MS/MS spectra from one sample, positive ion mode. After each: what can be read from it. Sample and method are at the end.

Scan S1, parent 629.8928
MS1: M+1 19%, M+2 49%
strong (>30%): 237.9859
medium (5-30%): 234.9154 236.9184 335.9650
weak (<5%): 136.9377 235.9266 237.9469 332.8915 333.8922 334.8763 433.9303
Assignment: Likely inorganic or metal-containing ion. This scan alone may not settle the call. Confidence 0.78. Observed at 4.8 min.

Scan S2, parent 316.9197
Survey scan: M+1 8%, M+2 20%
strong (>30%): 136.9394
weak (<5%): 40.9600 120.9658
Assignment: Likely inorganic or metal-containing ion. Confidence 0.80. Observed at 4.8 min.

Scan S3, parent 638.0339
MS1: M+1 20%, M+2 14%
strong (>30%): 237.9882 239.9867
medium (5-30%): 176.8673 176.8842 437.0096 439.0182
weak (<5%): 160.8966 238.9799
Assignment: Likely inorganic or metal-containing ion. Confidence 0.80. Observed at 4.8 min.

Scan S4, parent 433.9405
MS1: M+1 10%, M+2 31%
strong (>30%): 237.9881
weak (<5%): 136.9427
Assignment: Likely inorganic or metal-containing ion. This scan alone may not settle the call. Confidence 0.78. Observed at 4.8 min.

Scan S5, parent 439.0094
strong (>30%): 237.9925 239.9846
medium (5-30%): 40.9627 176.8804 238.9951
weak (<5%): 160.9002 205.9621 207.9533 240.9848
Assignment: Likely inorganic or metal-containing ion. This scan alone may not settle the call. Confidence 0.78. Observed at 4.8 min.

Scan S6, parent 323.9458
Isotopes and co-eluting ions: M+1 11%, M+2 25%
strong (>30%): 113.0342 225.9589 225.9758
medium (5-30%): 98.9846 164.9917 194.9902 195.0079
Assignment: Likely inorganic or metal-containing ion. This scan alone may not settle the call. Confidence 0.78. Observed at 4.8 min.

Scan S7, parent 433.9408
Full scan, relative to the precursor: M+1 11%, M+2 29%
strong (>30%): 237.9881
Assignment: Likely inorganic or metal-containing ion. This scan alone may not settle the call. Confidence 0.78. Observed at 4.8 min.

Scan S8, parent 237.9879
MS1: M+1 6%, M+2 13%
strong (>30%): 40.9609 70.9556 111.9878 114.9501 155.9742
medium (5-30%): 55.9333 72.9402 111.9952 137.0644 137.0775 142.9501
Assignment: Likely inorganic or metal-containing ion. Confidence 0.65. Observed at 4.8 min.

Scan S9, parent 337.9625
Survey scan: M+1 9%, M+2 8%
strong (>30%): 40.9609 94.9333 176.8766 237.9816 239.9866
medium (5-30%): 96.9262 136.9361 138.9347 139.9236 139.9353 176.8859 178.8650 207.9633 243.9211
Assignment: Likely inorganic or metal-containing ion. Confidence 0.80. Observed at 4.8 min.

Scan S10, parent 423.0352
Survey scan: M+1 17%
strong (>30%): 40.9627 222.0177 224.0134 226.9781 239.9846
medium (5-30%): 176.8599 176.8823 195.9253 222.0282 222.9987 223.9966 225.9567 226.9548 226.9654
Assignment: Likely inorganic or metal-containing ion. Confidence 0.65. Observed at 4.8 min.

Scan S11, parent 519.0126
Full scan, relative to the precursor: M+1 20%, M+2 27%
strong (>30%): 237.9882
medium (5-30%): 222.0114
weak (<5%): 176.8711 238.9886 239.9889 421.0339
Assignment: Likely inorganic or metal-containing ion. This scan alone may not settle the call. Confidence 0.78. Observed at 4.8 min.

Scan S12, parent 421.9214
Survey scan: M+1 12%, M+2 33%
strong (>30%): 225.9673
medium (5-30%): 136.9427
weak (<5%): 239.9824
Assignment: Likely inorganic or metal-containing ion. Confidence 0.80. Observed at 4.8 min.

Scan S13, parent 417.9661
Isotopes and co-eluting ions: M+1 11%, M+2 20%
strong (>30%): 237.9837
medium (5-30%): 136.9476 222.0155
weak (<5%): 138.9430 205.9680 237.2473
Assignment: Likely inorganic or metal-containing ion. Confidence 0.80. Observed at 4.8 min.

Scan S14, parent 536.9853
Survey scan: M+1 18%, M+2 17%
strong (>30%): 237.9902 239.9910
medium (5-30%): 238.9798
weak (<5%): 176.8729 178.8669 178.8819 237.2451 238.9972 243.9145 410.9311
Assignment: Likely inorganic or metal-containing ion. Confidence 0.80. Observed at 4.8 min.

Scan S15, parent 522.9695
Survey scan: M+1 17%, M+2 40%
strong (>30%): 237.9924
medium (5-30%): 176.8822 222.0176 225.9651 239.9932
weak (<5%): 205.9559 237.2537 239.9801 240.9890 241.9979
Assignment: Likely inorganic or metal-containing ion. This scan alone may not settle the call. Confidence 0.78. Observed at 4.8 min.

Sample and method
Species: Homo sapiens
Mass spectrometer: ABI Sciex 6600 TripleTOF
Run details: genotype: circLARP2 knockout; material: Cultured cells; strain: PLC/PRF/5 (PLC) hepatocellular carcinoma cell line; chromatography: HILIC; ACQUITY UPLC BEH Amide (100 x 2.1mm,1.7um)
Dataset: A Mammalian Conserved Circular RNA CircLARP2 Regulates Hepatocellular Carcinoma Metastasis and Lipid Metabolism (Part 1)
